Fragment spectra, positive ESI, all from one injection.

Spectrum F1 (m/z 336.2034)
(55.054,0.153) <C4H7+>
(57.034,0.112) <C3H5O+>
(57.070,0.069) <C4H9+>
(59.049,0.174) <C3H7O+>
(69.070,0.152) <C5H9+>
(73.065,0.087) <C4H9O+>
(81.070,0.127) <C6H9+>
(83.049,0.078) <C5H7O+>
(83.086,0.079) <C6H11+>
(85.029,0.081) <C4H5O2+>
(89.060,0.124) <C4H9O2+>
(95.086,0.274) <C7H11+>
(97.065,1.000) <C6H9O+>
(99.044,0.341) <C5H7O2+>
(99.081,0.098) <C6H11O+>
(101.060,0.954) <C5H9O2+>
(109.065,0.342) <C7H9O+>
(109.101,0.123) <C8H13+>
(111.044,0.195) <C6H7O2+>
(113.060,0.143) <C6H9O2+>
(115.076,0.865) <C6H11O2+>
(121.101,0.094)
(123.081,0.773)
(125.060,0.291) <C7H9O2+>
(127.076,0.105) <C7H11O2+>
(137.096,0.078) <C9H13O+>
(139.076,0.076) <C8H11O2+>
(141.091,0.087) <C8H13O2+>
(143.071,0.072) <C7H11O3+>
(145.050,0.134) <C6H9O4+>
(151.097,0.075) <C6H15O4+>
(157.086,0.178) <C8H13O3+>
(169.086,0.396) <C9H13O3+>
(203.092,0.104) <C9H15O5+>
(251.128,0.072) <C14H19O4+ (CH11NO3 lost)>
(295.115,0.197)
Interpretation: C15H30NO7+; most likely C15H26O7 as [M+NH4]+. No structure assigned. Confidence 0.89. It comes off at 10.6 min.

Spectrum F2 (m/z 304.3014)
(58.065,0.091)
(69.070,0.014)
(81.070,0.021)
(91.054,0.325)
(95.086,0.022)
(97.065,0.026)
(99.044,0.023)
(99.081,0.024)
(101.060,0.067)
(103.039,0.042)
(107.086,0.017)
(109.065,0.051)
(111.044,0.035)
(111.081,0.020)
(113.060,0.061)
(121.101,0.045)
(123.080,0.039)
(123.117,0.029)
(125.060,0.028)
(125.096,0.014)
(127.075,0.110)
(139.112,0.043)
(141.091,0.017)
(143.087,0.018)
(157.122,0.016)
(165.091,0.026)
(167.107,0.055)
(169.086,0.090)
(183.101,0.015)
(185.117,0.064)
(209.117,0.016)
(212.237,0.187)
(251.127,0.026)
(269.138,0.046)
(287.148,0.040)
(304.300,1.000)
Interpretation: [M]+ of C21H38N; a weak lead is Benzododecinium, CCCCCCCCCCCC[N+](C)(C)Cc1ccccc1 or something close to it. It comes off at 10.6 min.

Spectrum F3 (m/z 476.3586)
(55.055,0.065) <C4H7+>
(57.034,0.095) <C3H5O+>
(57.070,0.081) <C4H9+>
(67.054,0.047) <C5H7+>
(69.070,0.143) <C5H9+>
(71.049,0.042) <C4H7O+>
(71.086,0.042) <C5H11+>
(81.070,0.107) <C6H9+>
(83.086,0.122) <C6H11+>
(85.065,0.041) <C5H9O+>
(89.060,0.046)
(93.070,0.058) <C7H9+>
(95.086,0.153) <C7H11+>
(97.065,0.179) <C6H9O+>
(97.102,0.062) <C7H13+>
(99.044,0.162) <C5H7O2+>
(99.081,0.046) <C6H11O+>
(101.060,0.072) <C5H9O2+>
(107.086,0.069) <C8H11+>
(109.065,0.072) <C7H9O+>
(109.102,0.130) <C8H13+>
(111.081,0.091) <C7H11O+>
(113.060,0.100) <C6H9O2+>
(115.076,0.061) <C6H11O2+>
(117.055,0.051) <C5H9O3+>
(121.101,0.095)
(123.081,0.151)
(123.117,0.087) <C9H15+>
(125.096,0.044) <C8H13O+>
(135.117,0.057) <C10H15+>
(139.075,0.044) <C8H11O2+>
(149.132,0.043) <C11H17+>
(159.065,1.000) <C7H11O4+>
(169.086,0.042) <C9H13O3+>
(265.252,0.044) <C18H33O+>
(381.300,0.447) <C23H41O4+ (C2H9NO3 lost)>
Interpretation: Ion formula probably C25H50NO7+. It comes off at 10.6 min.

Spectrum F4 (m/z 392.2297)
(55.054,0.221) <C4H7+>
(57.034,0.143) <C3H5O+>
(57.070,0.141) <C4H9+>
(59.049,0.185) <C3H7O+>
(67.054,0.184) <C5H7+>
(69.070,0.282) <C5H9+>
(71.049,0.150) <C4H7O+>
(73.065,0.112) <C4H9O+>
(81.070,0.222) <C6H9+>
(83.086,0.217) <C6H11+>
(93.070,0.178) <C7H9+>
(95.049,0.135) <C6H7O+>
(95.086,0.397) <C7H11+>
(97.065,1.000) <C6H9O+>
(99.044,0.597) <C5H7O2+>
(99.081,0.149) <C6H11O+>
(101.060,0.448) <C5H9O2+>
(105.070,0.118) <C8H9+>
(107.086,0.172) <C8H11+>
(109.065,0.344) <C7H9O+>
(109.101,0.256) <C8H13+>
(111.044,0.188) <C6H7O2+>
(111.081,0.319) <C7H11O+>
(113.060,0.674) <C6H9O2+>
(115.076,0.465) <C6H11O2+>
(121.101,0.184)
(123.081,0.399)
(123.117,0.130) <C9H15+>
(125.060,0.158) <C7H9O2+>
(125.096,0.135) <C8H13O+>
(127.075,0.154) <C7H11O2+>
(131.070,0.122) <C6H11O3+>
(137.096,0.218) <C9H13O+>
(139.075,0.121) <C8H11O2+>
(157.086,0.155) <C8H13O3+>
(169.086,0.215) <C9H13O3+>
Interpretation: Ion formula probably C18H34NO8+. Confidence 0.64. It comes off at 10.6 min.

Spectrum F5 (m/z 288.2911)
(57.070,0.038) <C4H9+>
(70.065,0.028)
(71.086,0.028) <C5H11+>
(83.086,0.014) <C6H11+>
(85.101,0.014) <C6H13+>
(88.076,0.081)
(95.086,0.021) <C7H11+>
(97.065,0.023) <C6H9O+>
(99.044,0.030)
(101.060,0.014) <C5H9O2+>
(103.039,0.019)
(106.087,0.137)
(107.086,0.013) <C8H11+>
(109.065,0.015)
(109.102,0.025) <C8H13+>
(111.044,0.013)
(111.081,0.022) <C7H11O+>
(113.060,0.101)
(123.081,0.037)
(123.117,0.021) <C9H15+>
(125.060,0.016)
(125.096,0.016) <C8H13O+>
(135.081,0.015)
(149.132,0.021) <C11H17+>
(169.085,0.013)
(169.122,0.042)
(193.122,0.017)
(217.123,0.014)
(235.132,0.022)
(253.107,0.013)
(253.144,0.036)
(253.180,0.016)
(270.279,0.026) <C17H36NO+ (H2O lost)>
(271.118,0.015)
(271.154,0.025)
(288.290,1.000) <C17H38NO2+ (precursor)>
Interpretation: The ion is C17H38NO2+. A better scan would help confirm this. Confidence 0.95. It comes off at 10.6 min.

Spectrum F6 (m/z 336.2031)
(55.055,0.167) <C4H7+>
(57.034,0.132) <C3H5O+>
(57.070,0.076) <C4H9+>
(59.049,0.171) <C3H7O+>
(67.054,0.068) <C5H7+>
(69.070,0.142) <C5H9+>
(73.065,0.106) <C4H9O+>
(81.070,0.131) <C6H9+>
(83.086,0.106) <C6H11+>
(85.029,0.117) <C4H5O2+>
(89.060,0.119) <C4H9O2+>
(95.086,0.297) <C7H11+>
(97.065,1.000) <C6H9O+>
(99.044,0.427) <C5H7O2+>
(99.081,0.113) <C6H11O+>
(101.060,0.991) <C5H9O2+>
(109.065,0.398) <C7H9O+>
(109.101,0.128) <C8H13+>
(111.044,0.243) <C6H7O2+>
(113.060,0.110) <C6H9O2+>
(115.076,0.969) <C6H11O2+>
(121.101,0.083)
(123.081,0.779)
(125.060,0.339) <C7H9O2+>
(127.076,0.083) <C7H11O2+>
(137.096,0.085) <C9H13O+>
(139.075,0.068) <C8H11O2+>
(141.091,0.106) <C8H13O2+>
(143.070,0.096) <C7H11O3+>
(145.050,0.132) <C6H9O4+>
(151.097,0.078) <C6H15O4+>
(157.086,0.203) <C8H13O3+>
(169.086,0.389) <C9H13O3+>
(203.091,0.093) <C9H15O5+>
(251.128,0.066) <C14H19O4+ (CH11NO3 lost)>
(295.116,0.108)
Interpretation: C15H30NO7+; most likely C15H26O7 as [M+NH4]+. No structure assigned. Confidence 0.89. It comes off at 10.7 min.

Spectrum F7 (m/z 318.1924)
(55.055,0.108) <C4H7+>
(57.034,0.078) <C3H5O+>
(59.049,0.121) <C3H7O+>
(69.070,0.119) <C5H9+>
(81.070,0.094) <C6H9+>
(91.054,0.099) <C7H7+>
(95.086,0.230) <C7H11+>
(97.065,0.908) <C6H9O+>
(97.102,0.100) <C7H13+>
(99.044,1.000) <C5H7O2+>
(99.081,0.097) <C6H11O+>
(101.060,0.555) <C5H9O2+>
(109.065,0.209) <C7H9O+>
(109.102,0.179) <C8H13+>
(111.044,0.118) <C6H7O2+>
(111.081,0.164) <C7H11O+>
(113.060,0.308) <C6H9O2+>
(115.076,0.453) <C6H11O2+>
(121.101,0.122)
(123.081,0.318)
(123.117,0.080) <C9H15+>
(125.060,0.128) <C7H9O2+>
(127.075,0.114) <C7H11O2+>
(137.096,0.161) <C9H13O+>
(141.091,0.109) <C8H13O2+>
(155.107,0.120) <C9H15O2+>
(157.086,0.366) <C8H13O3+>
(165.091,0.102) <C10H13O2+>
(169.086,0.206) <C9H13O3+>
(179.107,0.084)
(183.101,0.116) <C10H15O3+>
(199.133,0.088) <C11H19O3+>
(225.112,0.093) <C12H17O4+ (C3H11NO2 lost)>
(265.144,0.089) <C15H21O4+ (2 H2O + NH3 lost)>
(283.155,0.140) <C15H23O5+ (H2O + NH3 lost)>
(301.165,0.121) <C15H25O6+ (NH3 lost)>
Interpretation: C15H28NO6+; most likely C15H24O6 as [M+NH4]+. No structure assigned. Confidence 0.87. It comes off at 10.4 min.
Chance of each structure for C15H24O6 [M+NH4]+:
- 0.10 CC=COC1C(C2COC(C)(C)O2)OC2OC(C)(C)OC21
- 0.90 other

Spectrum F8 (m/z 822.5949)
(57.070,0.107) <C4H9+>
(67.054,0.113) <C5H7+>
(69.070,0.065) <C5H9+>
(71.086,0.134) <C5H11+>
(81.070,0.151) <C6H9+>
(83.086,0.111) <C6H11+>
(85.101,0.085) <C6H13+>
(93.070,0.059) <C7H9+>
(95.086,0.139) <C7H11+>
(97.065,0.042) <C6H9O+>
(97.102,0.054) <C7H13+>
(99.081,0.044) <C6H11O+>
(107.086,0.052) <C8H11+>
(109.101,0.193) <C8H13+>
(121.101,0.037)
(123.117,0.050) <C9H15+>
(133.101,0.041) <C10H13+>
(135.117,0.034)
(149.133,0.059) <C11H17+>
(151.112,0.029)
(155.107,0.032)
(173.118,0.049) <C9H17O3+>
(195.138,0.031)
(227.128,0.034)
(229.144,0.218) <C12H21O4+>
(239.237,0.038)
(269.175,0.135) <C15H25O4+>
(277.216,0.107) <C18H29O2+>
(295.227,0.028)
(313.274,1.000) <C19H37O3+>
(351.254,0.082) <C21H35O4+>
(369.264,0.060) <C21H37O5+>
(467.373,0.289) <C28H51O5+>
(507.404,0.401)
(589.482,0.156)
(607.493,0.083)
Interpretation: C43H84NO13+; most likely C43H80O13 as [M+NH4]+. No structure assigned. Confidence 0.77. It comes off at 10.7 min.

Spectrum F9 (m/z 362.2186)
(55.054,0.200) <C4H7+>
(57.034,0.229) <C3H5O+>
(59.049,0.161) <C3H7O+>
(67.054,0.159) <C5H7+>
(69.070,0.241) <C5H9+>
(71.049,0.185) <C4H7O+>
(81.070,0.264) <C6H9+>
(83.049,0.170) <C5H7O+>
(83.086,0.144) <C6H11+>
(85.065,0.149) <C5H9O+>
(93.070,0.164) <C7H9+>
(95.049,0.138) <C6H7O+>
(95.086,0.297) <C7H11+>
(97.065,0.961) <C6H9O+>
(99.044,1.000) <C5H7O2+>
(99.081,0.248) <C6H11O+>
(101.060,0.515) <C5H9O2+>
(107.086,0.212) <C8H11+>
(109.065,0.414) <C7H9O+>
(109.102,0.215) <C8H13+>
(111.044,0.200) <C6H7O2+>
(111.081,0.365) <C7H11O+>
(113.060,0.551) <C6H9O2+>
(115.076,0.279) <C6H11O2+>
(121.101,0.245)
(123.081,0.571)
(123.117,0.191) <C9H15+>
(125.060,0.188) <C7H9O2+>
(125.097,0.137) <C8H13O+>
(127.076,0.154) <C7H11O2+>
(137.096,0.129) <C9H13O+>
(139.076,0.168) <C8H11O2+>
(141.091,0.197) <C8H13O2+>
(157.086,0.266) <C8H13O3+>
(169.086,0.407) <C9H13O3+>
(344.332,0.202)
Interpretation: C17H32NO7+; most likely C17H28O7 as [M+NH4]+. No structure assigned. Confidence 0.86. It comes off at 10.5 min.

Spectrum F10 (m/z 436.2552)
(55.055,0.257) <C4H7+>
(57.034,0.264) <C3H5O+>
(57.070,0.172) <C4H9+>
(59.049,0.258) <C3H7O+>
(67.054,0.187) <C5H7+>
(69.070,0.293) <C5H9+>
(71.049,0.208) <C4H7O+>
(73.065,0.158) <C4H9O+>
(81.070,0.278) <C6H9+>
(83.049,0.144) <C5H7O+>
(83.086,0.201) <C6H11+>
(85.065,0.144) <C5H9O+>
(87.044,0.158) <C4H7O2+>
(93.070,0.184) <C7H9+>
(95.049,0.156) <C6H7O+>
(95.086,0.372) <C7H11+>
(97.065,1.000) <C6H9O+>
(99.044,0.967) <C5H7O2+>
(99.081,0.208) <C6H11O+>
(101.060,0.383) <C5H9O2+>
(107.086,0.222) <C8H11+>
(109.065,0.251) <C7H9O+>
(109.101,0.337) <C8H13+>
(111.081,0.367) <C7H11O+>
(113.060,0.451) <C6H9O2+>
(115.076,0.296) <C6H11O2+>
(119.086,0.157) <C9H11+>
(121.101,0.274)
(123.081,0.569)
(123.117,0.159) <C9H15+>
(127.111,0.158) <C8H15O+>
(133.101,0.141) <C10H13+>
(137.096,0.182) <C9H13O+>
(153.091,0.360) <C9H13O2+>
(157.087,0.190) <C8H13O3+>
(227.201,0.170) <C14H27O2+>
Interpretation: C20H38NO9+; most likely C20H34O9 as [M+NH4]+. No structure assigned. Confidence 0.84. It comes off at 10.5 min.

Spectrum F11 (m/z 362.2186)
(55.055,0.261) <C4H7+>
(57.034,0.192) <C3H5O+>
(59.049,0.166) <C3H7O+>
(67.054,0.157) <C5H7+>
(69.070,0.238) <C5H9+>
(71.049,0.180) <C4H7O+>
(81.070,0.139) <C6H9+>
(83.049,0.122) <C5H7O+>
(83.086,0.172) <C6H11+>
(85.065,0.148) <C5H9O+>
(93.070,0.179) <C7H9+>
(95.049,0.124) <C6H7O+>
(95.086,0.313) <C7H11+>
(97.065,1.000) <C6H9O+>
(99.044,0.954) <C5H7O2+>
(99.081,0.234) <C6H11O+>
(101.060,0.513) <C5H9O2+>
(107.086,0.176) <C8H11+>
(109.065,0.511) <C7H9O+>
(109.102,0.232) <C8H13+>
(111.044,0.150) <C6H7O2+>
(111.081,0.342) <C7H11O+>
(113.060,0.604) <C6H9O2+>
(115.076,0.269) <C6H11O2+>
(121.101,0.267)
(123.081,0.539)
(123.117,0.164) <C9H15+>
(125.060,0.214) <C7H9O2+>
(125.096,0.140) <C8H13O+>
(127.075,0.169) <C7H11O2+>
(137.096,0.195) <C9H13O+>
(139.075,0.144) <C8H11O2+>
(141.090,0.126) <C8H13O2+>
(157.086,0.250) <C8H13O3+>
(169.086,0.396) <C9H13O3+>
(344.331,0.323)
Interpretation: C17H32NO7+; most likely C17H28O7 as [M+NH4]+. No structure assigned. Confidence 0.86. It comes off at 10.7 min.

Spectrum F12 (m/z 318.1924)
(55.054,0.119) <C4H7+>
(57.034,0.092) <C3H5O+>
(59.049,0.116) <C3H7O+>
(69.070,0.140) <C5H9+>
(81.070,0.092) <C6H9+>
(95.049,0.091) <C6H7O+>
(95.086,0.255) <C7H11+>
(97.065,1.000) <C6H9O+>
(97.101,0.096) <C7H13+>
(99.044,0.996) <C5H7O2+>
(99.081,0.125) <C6H11O+>
(101.060,0.612) <C5H9O2+>
(107.086,0.082) <C8H11+>
(109.065,0.218) <C7H9O+>
(109.101,0.231) <C8H13+>
(111.044,0.122) <C6H7O2+>
(111.081,0.139) <C7H11O+>
(113.060,0.301) <C6H9O2+>
(115.076,0.500) <C6H11O2+>
(119.085,0.094) <C9H11+>
(121.101,0.114)
(123.081,0.329)
(125.060,0.128) <C7H9O2+>
(127.075,0.114) <C7H11O2+>
(137.096,0.227) <C9H13O+>
(141.091,0.129) <C8H13O2+>
(143.070,0.089) <C7H11O3+>
(153.091,0.081) <C9H13O2+>
(155.107,0.115) <C9H15O2+>
(157.086,0.364) <C8H13O3+>
(165.091,0.111) <C10H13O2+>
(169.086,0.184) <C9H13O3+>
(183.102,0.117) <C10H15O3+>
(225.113,0.109) <C12H17O4+ (C3H11NO2 lost)>
(283.155,0.135) <C15H23O5+ (H2O + NH3 lost)>
(301.166,0.127) <C15H25O6+ (NH3 lost)>
Interpretation: C15H28NO6+; most likely C15H24O6 as [M+NH4]+. No structure assigned. Confidence 0.87. It comes off at 10.7 min.
Chance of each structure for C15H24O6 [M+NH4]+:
- 0.10 CC=COC1C(C2COC(C)(C)O2)OC2OC(C)(C)OC21
- 0.90 other

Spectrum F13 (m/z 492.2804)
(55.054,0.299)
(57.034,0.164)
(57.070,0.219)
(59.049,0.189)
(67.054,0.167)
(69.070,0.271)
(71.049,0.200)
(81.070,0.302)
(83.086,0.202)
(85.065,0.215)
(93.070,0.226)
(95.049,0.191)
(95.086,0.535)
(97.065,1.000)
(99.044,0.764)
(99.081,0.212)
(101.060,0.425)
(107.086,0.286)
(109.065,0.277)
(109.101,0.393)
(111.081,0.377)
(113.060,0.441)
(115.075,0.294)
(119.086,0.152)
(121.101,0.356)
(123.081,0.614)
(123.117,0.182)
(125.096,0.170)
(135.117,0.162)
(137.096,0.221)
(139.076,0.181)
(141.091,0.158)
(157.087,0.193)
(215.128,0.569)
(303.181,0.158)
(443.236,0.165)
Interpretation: Tentative formulas, best first: C23H42NO10+ (score 0.77, explains 100%); C27H42NO5S+ (score 0.14, explains 100%). If right, neutral C23H38O10, [M+NH4]+. Under C23H42NO10+: fragment formulas: 303.181 C15H27O6+, 215.128 C11H19O4+, 157.087 C8H13O3+, 141.091 C8H13O2+, 139.076 C8H11O2+, 137.096 C9H13O+, 135.117 C10H15+, 125.096 C8H13O+, 123.117 C9H15+, 119.086 C9H11+, 115.075 C6H11O2+, 113.060 C6H9O2+, 111.081 C7H11O+, 109.101 C8H13+, 109.065 C7H9O+, 107.086 C8H11+, 101.060 C5H9O2+, 99.081 C6H11O+, 99.044 C5H7O2+, 97.065 C6H9O+, 95.086 C7H11+, 95.049 C6H7O+, 93.070 C7H9+, 85.065 C5H9O+, 83.086 C6H11+, 81.070 C6H9+, 71.049 C4H7O+, 69.070 C5H9+, 67.054 C5H7+, 59.049 C3H7O+, 57.070 C4H9+, 57.034 C3H5O+, 55.054 C4H7+. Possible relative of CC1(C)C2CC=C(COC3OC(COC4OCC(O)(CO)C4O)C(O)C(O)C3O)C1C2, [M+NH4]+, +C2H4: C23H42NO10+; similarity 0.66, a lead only. It comes off at 10.6 min.

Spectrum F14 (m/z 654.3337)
(57.070,0.181) <C4H9+>
(83.049,0.087) <C5H7O+>
(147.117,0.128) <C11H15+>
(239.047,0.070) <C11H12O4P+>
(295.109,0.024)
(337.024,0.395) <C11H15O8P2+>
(393.086,0.276) <C15H23O8P2+>
(413.055,0.021)
(469.117,0.130) <C21H27O8P2+>
(525.180,0.446) <C25H35O8P2+>
(581.243,1.000) <C29H43O8P2+ (C4H11N lost)>
(637.306,0.816) <C33H51O8P2+ (NH3 lost)>
Interpretation: Tentatively CC(C)(C)c1ccc(OP2(=O)OCC3(CO2)COP(=O)(Oc2ccc(C(C)(C)C)cc2C(C)(C)C)OC3)c(C(C)(C)C)c1 (C33H50O8P2, [M+NH4]+). Confidence 0.66. It comes off at 10.6 min.
Chance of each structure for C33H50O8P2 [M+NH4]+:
- 0.66 CC(C)(C)c1ccc(OP2(=O)OCC3(CO2)COP(=O)(Oc2ccc(C(C)(C)C)cc2C(C)(C)C)OC3)c(C(C)(C)C)c1
- 0.34 other

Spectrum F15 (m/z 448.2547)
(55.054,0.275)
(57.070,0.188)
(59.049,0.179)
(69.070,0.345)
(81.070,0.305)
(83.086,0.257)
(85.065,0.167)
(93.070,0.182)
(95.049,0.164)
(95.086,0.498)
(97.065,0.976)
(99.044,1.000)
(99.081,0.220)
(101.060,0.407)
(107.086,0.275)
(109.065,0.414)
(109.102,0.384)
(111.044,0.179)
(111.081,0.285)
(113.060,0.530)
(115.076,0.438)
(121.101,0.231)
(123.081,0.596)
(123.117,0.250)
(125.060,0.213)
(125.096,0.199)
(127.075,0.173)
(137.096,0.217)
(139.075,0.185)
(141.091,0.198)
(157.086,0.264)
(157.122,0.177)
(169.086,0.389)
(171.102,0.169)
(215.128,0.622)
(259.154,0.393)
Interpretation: Tentative formulas, best first: C21H38NO9+ (score 0.86, explains 100%). If right, neutral C21H34O9, [M+NH4]+. Under C21H38NO9+: main product ions: 259.154 C13H23O5+, 215.128 C11H19O4+, 171.102 C9H15O3+, 169.086 C9H13O3+, 157.122 C9H17O2+, 157.086 C8H13O3+, 141.091 C8H13O2+, 139.075 C8H11O2+, 137.096 C9H13O+, 127.075 C7H11O2+, 125.096 C8H13O+, 125.060 C7H9O2+, 123.117 C9H15+, 115.076 C6H11O2+, 113.060 C6H9O2+, 111.081 C7H11O+, 111.044 C6H7O2+, 109.102 C8H13+, 109.065 C7H9O+, 107.086 C8H11+, 101.060 C5H9O2+, 99.081 C6H11O+, 99.044 C5H7O2+, 97.065 C6H9O+, 95.086 C7H11+, 95.049 C6H7O+, 93.070 C7H9+, 85.065 C5H9O+, 83.086 C6H11+, 81.070 C6H9+, 69.070 C5H9+, 59.049 C3H7O+, 57.070 C4H9+, 55.054 C4H7+. It comes off at 10.7 min.

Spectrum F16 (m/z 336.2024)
(55.055,0.124) <C4H7+>
(57.034,0.108) <C3H5O+>
(57.070,0.129) <C4H9+>
(59.049,0.167) <C3H7O+>
(67.054,0.088) <C5H7+>
(69.070,0.134) <C5H9+>
(71.086,0.094) <C5H11+>
(73.065,0.124) <C4H9O+>
(81.070,0.158) <C6H9+>
(83.049,0.082) <C5H7O+>
(85.029,0.079) <C4H5O2+>
(89.060,0.275) <C4H9O2+>
(95.086,0.264) <C7H11+>
(97.065,0.965) <C6H9O+>
(99.044,0.348) <C5H7O2+>
(99.081,0.102) <C6H11O+>
(101.060,0.932) <C5H9O2+>
(109.065,0.323) <C7H9O+>
(109.102,0.135) <C8H13+>
(111.044,0.213) <C6H7O2+>
(111.081,0.086) <C7H11O+>
(113.060,0.133) <C6H9O2+>
(115.076,1.000) <C6H11O2+>
(123.081,0.717)
(125.060,0.323) <C7H9O2+>
(127.076,0.115) <C7H11O2+>
(137.096,0.097) <C9H13O+>
(141.091,0.097) <C8H13O2+>
(143.070,0.086) <C7H11O3+>
(145.050,0.134) <C6H9O4+>
(151.097,0.146) <C6H15O4+>
(157.086,0.194) <C8H13O3+>
(169.086,0.360) <C9H13O3+>
(203.091,0.078) <C9H15O5+>
(295.116,0.205)
(304.236,0.187)
Interpretation: C15H30NO7+; most likely C15H26O7 as [M+NH4]+. No structure assigned. Confidence 0.89. It comes off at 10.5 min.

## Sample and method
Source given for the study: environmental samples
Mass spectrometer: Q Exactive
Method: positive mode, MS2 DDA, Q Exactive
Material: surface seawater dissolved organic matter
Extract: solid phase extraction (PPL)
Setting: pier surface seawater
Dataset: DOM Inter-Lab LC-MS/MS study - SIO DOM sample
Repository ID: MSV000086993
